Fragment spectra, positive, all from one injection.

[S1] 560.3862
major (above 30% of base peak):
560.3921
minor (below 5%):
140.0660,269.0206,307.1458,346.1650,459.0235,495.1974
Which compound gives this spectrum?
Best ion formula, uncertain: C33H54NO6+. A better scan would help confirm this. Observed at 89 s.

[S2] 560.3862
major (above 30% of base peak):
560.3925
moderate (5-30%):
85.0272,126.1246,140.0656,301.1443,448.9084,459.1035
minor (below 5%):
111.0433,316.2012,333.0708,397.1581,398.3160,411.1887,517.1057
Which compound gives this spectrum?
Best ion formula, uncertain: C33H54NO6+. A better scan would help confirm this. Observed at 90 s.

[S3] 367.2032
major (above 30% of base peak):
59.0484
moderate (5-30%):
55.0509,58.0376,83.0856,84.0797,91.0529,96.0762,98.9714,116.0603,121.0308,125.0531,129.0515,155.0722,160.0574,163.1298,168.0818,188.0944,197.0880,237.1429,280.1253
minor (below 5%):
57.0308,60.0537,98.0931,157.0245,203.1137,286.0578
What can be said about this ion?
Small ions: 84.0797 C5H10N+, 83.0856 C6H11+, 59.0484 C3H7O+. Commonly read as 84.0797 (lysine or pipecolate immonium), though other structures fit. No confident formula. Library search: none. Observed at 92 s.

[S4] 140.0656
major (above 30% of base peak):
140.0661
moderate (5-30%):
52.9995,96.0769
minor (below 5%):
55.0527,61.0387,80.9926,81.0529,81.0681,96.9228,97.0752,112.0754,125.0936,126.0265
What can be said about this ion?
Losses from the precursor: CO2 to 96.0769, C3H9N to 80.9926. Small ions: 55.0527 C4H7+. No confident formula. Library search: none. Observed at 92 s.

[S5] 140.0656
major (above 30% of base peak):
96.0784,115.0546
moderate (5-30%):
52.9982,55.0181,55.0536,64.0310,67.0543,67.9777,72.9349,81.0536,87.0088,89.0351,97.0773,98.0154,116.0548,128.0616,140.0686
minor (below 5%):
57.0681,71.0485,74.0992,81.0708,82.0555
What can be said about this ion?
Small ions: 67.0543 C5H7+. No confident formula. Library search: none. Observed at 94 s.

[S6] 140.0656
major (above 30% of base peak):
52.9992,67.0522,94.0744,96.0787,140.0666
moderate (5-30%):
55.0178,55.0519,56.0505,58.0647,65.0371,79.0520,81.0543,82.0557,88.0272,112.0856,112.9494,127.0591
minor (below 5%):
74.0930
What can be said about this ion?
No confident formula. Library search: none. Observed at 96 s.

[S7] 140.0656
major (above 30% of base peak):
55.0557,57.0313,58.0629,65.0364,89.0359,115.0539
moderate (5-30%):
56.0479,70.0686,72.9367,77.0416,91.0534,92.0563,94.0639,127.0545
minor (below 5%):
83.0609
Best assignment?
Small ions: 56.0479 C3H6N+. No confident formula. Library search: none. Observed at 96 s.

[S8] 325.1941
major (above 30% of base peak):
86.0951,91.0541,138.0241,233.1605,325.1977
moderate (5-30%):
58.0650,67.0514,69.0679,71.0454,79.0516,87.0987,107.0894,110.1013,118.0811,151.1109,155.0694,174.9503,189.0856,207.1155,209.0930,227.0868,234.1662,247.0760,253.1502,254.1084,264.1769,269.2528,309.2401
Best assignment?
Small ions: 91.0541 C7H7+, 86.0951 C5H12N+, 58.0650 C3H8N+. Commonly read as 91.0541 (benzyl or tropylium), 86.0951 (leucine or isoleucine immonium), though other structures fit. No confident formula. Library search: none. Observed at 100 s.

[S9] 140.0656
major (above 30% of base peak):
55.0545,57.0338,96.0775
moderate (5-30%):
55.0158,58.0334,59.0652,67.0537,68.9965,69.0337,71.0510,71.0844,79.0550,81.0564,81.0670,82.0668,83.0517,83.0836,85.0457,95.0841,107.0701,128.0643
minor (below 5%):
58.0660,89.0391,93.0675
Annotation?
Small ions: 79.0550 C6H7+, 71.0844 C5H11+. No confident formula. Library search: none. Observed at 101 s.

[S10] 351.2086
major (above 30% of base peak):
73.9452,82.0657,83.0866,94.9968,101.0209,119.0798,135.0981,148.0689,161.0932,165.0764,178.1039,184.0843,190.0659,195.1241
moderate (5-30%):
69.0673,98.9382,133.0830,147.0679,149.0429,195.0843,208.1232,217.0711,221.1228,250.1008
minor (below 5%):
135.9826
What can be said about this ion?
Small ions: 119.0798 C4H11N2O2+, 83.0866 C6H11+, 82.0657 C5H8N+. No confident formula. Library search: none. Observed at 103 s.

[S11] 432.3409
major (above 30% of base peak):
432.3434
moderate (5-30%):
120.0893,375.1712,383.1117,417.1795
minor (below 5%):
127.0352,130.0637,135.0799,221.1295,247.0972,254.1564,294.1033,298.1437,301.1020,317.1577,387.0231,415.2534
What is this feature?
Best ion formula, uncertain: C27H46NO3+. A better scan would help confirm this. Observed at 105 s.

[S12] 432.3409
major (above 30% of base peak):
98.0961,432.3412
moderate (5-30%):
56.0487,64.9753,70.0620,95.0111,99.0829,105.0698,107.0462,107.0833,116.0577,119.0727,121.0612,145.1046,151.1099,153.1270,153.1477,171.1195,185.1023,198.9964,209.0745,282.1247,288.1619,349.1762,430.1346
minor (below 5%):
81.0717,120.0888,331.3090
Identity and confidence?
Best ion formula, uncertain: C27H46NO3+. A better scan would help confirm this. Observed at 105 s.

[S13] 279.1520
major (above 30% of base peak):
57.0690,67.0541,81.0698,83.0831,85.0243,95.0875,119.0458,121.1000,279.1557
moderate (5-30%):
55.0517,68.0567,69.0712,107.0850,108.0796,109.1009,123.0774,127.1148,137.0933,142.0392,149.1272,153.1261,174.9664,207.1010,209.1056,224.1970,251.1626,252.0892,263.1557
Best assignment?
Best ion formula, uncertain: C11H23N2O6+. Possibly formed in the source. Observed at 105 s.

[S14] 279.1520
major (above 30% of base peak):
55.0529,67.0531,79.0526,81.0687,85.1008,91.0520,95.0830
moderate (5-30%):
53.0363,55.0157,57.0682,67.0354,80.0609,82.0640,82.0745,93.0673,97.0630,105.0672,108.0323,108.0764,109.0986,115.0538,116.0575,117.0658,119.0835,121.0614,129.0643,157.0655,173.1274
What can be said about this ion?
Small ions: 85.1008 C6H13+, 57.0682 C4H9+, 55.0529 C4H7+. No confident formula. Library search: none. Observed at 105 s.

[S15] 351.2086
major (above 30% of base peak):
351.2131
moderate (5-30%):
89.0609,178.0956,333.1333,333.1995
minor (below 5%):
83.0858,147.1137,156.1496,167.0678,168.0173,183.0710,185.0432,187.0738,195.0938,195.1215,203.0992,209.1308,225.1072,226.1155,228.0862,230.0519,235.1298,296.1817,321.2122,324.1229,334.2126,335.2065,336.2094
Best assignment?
Losses from the precursor: H2O to 333.1995. Small ions: 89.0609 C4H9O2+, 83.0858 C6H11+. Commonly read as 89.0609 (polyethylene glycol unit), though other structures fit. Ranked ion formulas (unconfirmed): C15H31N2O7+ (score 0.18, explains 63%). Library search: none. Observed at 107 s.

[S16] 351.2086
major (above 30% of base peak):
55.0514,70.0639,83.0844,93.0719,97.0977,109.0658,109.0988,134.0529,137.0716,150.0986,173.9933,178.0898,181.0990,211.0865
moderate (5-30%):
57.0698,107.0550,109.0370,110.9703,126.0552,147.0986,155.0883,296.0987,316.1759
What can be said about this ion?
Small ions: 109.0658 C7H9O+, 83.0844 C6H11+, 70.0639 C4H8N+, 57.0698 C4H9+. Commonly read as 70.0639 (proline immonium), though other structures fit. No confident formula. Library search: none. Observed at 107 s.

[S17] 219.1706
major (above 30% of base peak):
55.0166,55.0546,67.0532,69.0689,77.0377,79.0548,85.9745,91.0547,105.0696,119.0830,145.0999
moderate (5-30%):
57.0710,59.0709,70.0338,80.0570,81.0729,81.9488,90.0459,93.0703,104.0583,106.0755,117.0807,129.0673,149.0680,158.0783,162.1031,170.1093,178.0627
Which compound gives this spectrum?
Small ions: 69.0689 C5H9+, 57.0710 C4H9+, 55.0546 C4H7+, 55.0166 C3H3O+. No confident formula. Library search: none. Observed at 107 s.

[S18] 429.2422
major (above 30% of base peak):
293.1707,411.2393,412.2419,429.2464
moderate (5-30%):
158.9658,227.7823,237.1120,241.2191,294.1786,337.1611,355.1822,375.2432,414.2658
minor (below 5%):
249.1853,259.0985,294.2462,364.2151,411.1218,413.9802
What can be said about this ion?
C22H37O8+; most likely C22H36O8 as [M+H]+. No structure assigned. A better scan would help confirm this. Observed at 110 s.

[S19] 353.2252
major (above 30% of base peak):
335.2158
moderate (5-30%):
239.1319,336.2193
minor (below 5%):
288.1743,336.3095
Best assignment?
Losses from the precursor: H2O to 335.2158. Best ion formula, uncertain: C18H34NaO5+. A better scan would help confirm this. Observed at 112 s.

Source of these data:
Organism or sample type: Antarctic bacteria
Acquired on: Agilent QTOF
Treatment: untreated control
Medium: SCA
Project: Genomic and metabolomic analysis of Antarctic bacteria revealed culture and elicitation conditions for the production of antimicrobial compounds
